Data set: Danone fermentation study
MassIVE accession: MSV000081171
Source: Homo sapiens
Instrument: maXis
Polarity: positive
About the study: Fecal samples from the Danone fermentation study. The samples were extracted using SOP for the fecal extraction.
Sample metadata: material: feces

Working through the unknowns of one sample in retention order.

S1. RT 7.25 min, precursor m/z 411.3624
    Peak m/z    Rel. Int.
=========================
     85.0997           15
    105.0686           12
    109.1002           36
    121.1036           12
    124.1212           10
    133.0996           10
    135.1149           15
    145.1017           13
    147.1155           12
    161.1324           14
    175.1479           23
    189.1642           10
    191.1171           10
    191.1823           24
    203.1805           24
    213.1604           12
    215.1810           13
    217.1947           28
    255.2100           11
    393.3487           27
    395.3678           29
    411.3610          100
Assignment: Tentative composition C29H47O+.

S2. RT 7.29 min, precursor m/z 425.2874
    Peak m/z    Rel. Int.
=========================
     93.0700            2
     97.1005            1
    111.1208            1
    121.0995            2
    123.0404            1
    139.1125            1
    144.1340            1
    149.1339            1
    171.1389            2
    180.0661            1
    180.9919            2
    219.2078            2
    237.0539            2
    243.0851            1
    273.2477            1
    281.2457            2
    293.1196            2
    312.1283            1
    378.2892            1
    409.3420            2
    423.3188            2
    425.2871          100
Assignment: Tentative composition C22H42NaO6+. A better scan would help confirm this.

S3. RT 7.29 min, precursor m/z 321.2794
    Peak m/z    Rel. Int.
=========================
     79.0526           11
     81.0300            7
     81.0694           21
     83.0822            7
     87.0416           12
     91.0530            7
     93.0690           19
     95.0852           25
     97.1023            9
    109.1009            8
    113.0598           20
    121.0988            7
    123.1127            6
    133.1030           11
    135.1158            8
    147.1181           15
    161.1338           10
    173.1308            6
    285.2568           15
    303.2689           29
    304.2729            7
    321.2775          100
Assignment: Composition C21H37O2+; not identified further.

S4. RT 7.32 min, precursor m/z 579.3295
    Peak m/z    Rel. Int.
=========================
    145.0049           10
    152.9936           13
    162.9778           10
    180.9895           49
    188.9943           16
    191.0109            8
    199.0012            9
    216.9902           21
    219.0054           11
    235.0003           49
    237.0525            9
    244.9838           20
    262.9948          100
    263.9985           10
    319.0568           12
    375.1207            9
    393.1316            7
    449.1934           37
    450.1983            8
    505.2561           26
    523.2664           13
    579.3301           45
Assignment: Tentative composition C28H52O10P+.

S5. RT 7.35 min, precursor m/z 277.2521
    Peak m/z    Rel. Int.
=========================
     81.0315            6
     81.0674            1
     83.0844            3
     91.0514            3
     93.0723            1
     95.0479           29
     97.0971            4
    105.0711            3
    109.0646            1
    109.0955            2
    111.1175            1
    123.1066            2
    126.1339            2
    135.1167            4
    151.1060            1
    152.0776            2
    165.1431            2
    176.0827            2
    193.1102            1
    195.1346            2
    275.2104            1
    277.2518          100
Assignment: Tentative composition C19H33O+. Confidence 0.84.
Peak formulas, by exact mass: 83.0844: C6H11+; 95.0479: C6H7O+; 109.0646: C7H9O+; 135.1167: C10H15+; 277.2518: C19H33O+ precursor
Possible structures (probability): 0.13 2-[(E)-pentadec-1-enyl]furan, CCCCCCCCCCCCCC=Cc1ccco1 as [M+H]+; 0.04 C=CCCCCCCCC(O)C1CC(O)C(CCCCC)O1 as [M+H-2H2O]+; 0.83 none of these

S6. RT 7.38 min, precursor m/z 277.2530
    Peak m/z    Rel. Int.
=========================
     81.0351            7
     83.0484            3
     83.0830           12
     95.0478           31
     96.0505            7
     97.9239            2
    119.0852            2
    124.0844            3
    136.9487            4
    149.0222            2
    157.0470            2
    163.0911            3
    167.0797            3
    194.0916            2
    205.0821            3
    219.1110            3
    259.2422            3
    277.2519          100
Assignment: Composition C19H33O+; not identified further. A better scan would help confirm this. Confidence 0.97.
Peak formulas, by exact mass: 83.0484: C5H7O+; 95.0478: C6H7O+; 119.0852: C9H11+; 277.2519: C19H33O+ precursor
Possible structures for C19H32O [M+H]+ (probability): 0.10 2-pentadec-14-enylfuran, C=CCCCCCCCCCCCCCc1ccco1; 0.90 none of these

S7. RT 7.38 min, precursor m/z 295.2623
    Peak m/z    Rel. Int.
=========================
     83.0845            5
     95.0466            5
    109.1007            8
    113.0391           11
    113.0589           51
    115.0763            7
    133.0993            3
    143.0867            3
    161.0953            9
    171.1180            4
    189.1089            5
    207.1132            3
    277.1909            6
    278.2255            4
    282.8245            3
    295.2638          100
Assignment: Small ions: 109.1007 C8H13+, 83.0845 C6H11+. Tentative formulas, best first: C19H35O2+ (score 0.29, explains 39%). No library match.

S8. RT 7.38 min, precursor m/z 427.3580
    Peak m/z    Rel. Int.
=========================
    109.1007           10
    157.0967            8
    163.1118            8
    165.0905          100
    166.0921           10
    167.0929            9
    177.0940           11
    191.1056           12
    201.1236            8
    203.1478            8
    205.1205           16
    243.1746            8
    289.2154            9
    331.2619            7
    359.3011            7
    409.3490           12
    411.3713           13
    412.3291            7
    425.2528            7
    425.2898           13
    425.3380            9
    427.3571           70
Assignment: C29H47O2+; most likely C29H46O2 as [M+H]+. No structure assigned. Likely class: Prenol lipids. Confidence 0.82.
Peak formulas, by exact mass: 109.1007: C8H13+; 165.0905: C10H13O2+; 191.1056: C12H15O2+; 205.1205: C13H17O2+; 289.2154: C19H29O2+; 331.2619: C22H35O2+ (C7H12 lost); 427.3571: C29H47O2+ precursor
Possible structures for C29H46O2 [M+H]+ (probability): 0.21 CC(C)=CCCC(C)=CCCC(C)CCCC1(C)CCc2c(C)c(O)c(C)c(C)c2O1; 0.79 none of these

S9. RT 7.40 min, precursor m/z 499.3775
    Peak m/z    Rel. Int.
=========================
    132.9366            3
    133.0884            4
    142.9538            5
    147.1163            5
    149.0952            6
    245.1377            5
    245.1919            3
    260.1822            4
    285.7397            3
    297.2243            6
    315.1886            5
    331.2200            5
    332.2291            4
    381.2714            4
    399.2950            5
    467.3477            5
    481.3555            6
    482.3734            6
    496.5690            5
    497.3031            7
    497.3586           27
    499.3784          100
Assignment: Neutral losses: CH4O to 467.3477. Small ions: 149.0952 C10H13O+, 147.1163 C11H15+. No confident formula. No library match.

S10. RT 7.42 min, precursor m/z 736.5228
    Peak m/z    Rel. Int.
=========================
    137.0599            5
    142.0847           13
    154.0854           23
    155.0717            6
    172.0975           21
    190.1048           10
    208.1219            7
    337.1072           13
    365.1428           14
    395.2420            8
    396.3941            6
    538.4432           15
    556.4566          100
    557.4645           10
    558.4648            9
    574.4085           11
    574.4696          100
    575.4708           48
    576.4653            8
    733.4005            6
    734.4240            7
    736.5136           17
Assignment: Neutral losses: C6H10O5 to 574.4696, C6H12O6 to 556.4566. Small ions: 154.0854 C8H12NO2+. Tentative formulas, best first: C40H76NNaO7P+ (score 0.16, explains 90%). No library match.

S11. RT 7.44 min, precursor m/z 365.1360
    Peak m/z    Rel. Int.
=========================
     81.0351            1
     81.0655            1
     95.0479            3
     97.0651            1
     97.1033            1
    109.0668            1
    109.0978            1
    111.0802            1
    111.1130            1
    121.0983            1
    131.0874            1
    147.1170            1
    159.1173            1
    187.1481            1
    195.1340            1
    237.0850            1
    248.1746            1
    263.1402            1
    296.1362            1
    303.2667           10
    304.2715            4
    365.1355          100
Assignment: Tentative composition C20H22NaO5+.

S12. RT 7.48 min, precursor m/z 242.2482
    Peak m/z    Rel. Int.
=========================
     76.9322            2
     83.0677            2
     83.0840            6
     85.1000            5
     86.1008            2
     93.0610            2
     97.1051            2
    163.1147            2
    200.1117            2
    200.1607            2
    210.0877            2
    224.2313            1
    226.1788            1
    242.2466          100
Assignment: Composition C15H32NO+; not identified further. A better scan would help confirm this.

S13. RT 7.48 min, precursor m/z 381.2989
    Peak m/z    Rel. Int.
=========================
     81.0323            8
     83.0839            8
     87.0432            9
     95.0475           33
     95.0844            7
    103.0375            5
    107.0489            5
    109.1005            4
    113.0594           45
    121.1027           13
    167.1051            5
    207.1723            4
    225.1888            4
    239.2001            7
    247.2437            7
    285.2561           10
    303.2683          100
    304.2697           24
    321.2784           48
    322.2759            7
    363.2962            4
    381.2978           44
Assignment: Tentative composition C23H41O4+. A better scan would help confirm this.

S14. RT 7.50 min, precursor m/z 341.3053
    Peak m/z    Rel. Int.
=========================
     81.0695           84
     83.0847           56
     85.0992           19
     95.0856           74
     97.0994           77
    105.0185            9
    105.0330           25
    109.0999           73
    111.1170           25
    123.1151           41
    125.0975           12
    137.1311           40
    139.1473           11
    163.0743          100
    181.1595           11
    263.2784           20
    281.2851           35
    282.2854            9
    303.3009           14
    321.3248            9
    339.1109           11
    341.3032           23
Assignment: Composition C21H41O3+; not identified further.

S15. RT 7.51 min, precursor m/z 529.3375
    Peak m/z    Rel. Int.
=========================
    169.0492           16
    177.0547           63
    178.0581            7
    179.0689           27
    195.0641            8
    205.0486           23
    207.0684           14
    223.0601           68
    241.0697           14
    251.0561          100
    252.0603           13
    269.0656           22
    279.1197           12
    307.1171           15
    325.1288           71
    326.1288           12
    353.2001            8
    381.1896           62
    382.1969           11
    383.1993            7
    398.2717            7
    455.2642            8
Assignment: Tentative composition C28H49O9+. A better scan would help confirm this.

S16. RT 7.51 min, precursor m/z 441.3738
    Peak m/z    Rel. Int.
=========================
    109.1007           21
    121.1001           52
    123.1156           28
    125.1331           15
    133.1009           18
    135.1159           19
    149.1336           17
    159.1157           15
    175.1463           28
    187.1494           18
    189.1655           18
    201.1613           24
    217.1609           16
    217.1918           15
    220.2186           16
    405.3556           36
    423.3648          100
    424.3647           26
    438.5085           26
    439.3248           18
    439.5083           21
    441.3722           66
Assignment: Composition C30H49O2+; not identified further.

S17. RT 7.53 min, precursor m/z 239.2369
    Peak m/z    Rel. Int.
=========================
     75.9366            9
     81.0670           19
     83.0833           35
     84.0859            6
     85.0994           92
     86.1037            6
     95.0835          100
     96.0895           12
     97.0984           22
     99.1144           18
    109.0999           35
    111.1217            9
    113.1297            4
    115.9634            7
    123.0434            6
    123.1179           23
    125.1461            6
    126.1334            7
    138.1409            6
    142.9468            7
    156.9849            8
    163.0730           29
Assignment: Composition C16H31O+; not identified further. A better scan would help confirm this. Much of the strong signal is not assigned to this ion.

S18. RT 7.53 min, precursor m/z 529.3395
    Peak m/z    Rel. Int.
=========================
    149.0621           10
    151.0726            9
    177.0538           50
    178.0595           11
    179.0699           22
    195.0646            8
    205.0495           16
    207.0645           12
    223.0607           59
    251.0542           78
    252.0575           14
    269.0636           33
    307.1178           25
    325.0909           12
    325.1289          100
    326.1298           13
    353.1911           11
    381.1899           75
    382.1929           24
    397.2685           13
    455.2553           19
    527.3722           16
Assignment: Tentative composition C28H49O9+. A better scan would help confirm this. Much of the strong signal is not assigned to this ion.

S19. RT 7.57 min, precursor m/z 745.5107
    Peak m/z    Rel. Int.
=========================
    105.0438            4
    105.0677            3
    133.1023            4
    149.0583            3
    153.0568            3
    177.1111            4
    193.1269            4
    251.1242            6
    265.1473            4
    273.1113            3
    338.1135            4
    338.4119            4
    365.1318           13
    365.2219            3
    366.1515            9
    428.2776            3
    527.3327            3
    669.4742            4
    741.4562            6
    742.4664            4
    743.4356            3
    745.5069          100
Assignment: Tentative composition C38H74NaO12+. A better scan would help confirm this.

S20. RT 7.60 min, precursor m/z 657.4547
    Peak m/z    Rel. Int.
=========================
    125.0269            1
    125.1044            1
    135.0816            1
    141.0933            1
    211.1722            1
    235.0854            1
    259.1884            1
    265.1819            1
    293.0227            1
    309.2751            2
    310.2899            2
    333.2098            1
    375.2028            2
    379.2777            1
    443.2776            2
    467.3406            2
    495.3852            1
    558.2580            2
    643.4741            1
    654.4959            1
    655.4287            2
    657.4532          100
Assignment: Tentative composition C34H66NaO10+. This ion alone may not settle the call.

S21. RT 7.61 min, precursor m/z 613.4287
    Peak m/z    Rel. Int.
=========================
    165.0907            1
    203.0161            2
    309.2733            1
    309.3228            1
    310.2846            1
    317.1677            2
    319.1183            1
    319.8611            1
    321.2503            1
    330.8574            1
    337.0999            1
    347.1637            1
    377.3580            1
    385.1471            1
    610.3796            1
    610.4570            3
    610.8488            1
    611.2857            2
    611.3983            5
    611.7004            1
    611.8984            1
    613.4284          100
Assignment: Tentative composition C32H62NaO9+. This ion alone may not settle the call.

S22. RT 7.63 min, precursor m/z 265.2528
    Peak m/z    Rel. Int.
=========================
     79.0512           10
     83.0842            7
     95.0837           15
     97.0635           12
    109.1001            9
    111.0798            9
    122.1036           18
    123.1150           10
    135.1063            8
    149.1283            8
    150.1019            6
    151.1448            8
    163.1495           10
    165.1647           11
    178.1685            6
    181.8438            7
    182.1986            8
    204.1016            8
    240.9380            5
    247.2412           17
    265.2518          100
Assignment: Composition C18H33O+; not identified further.
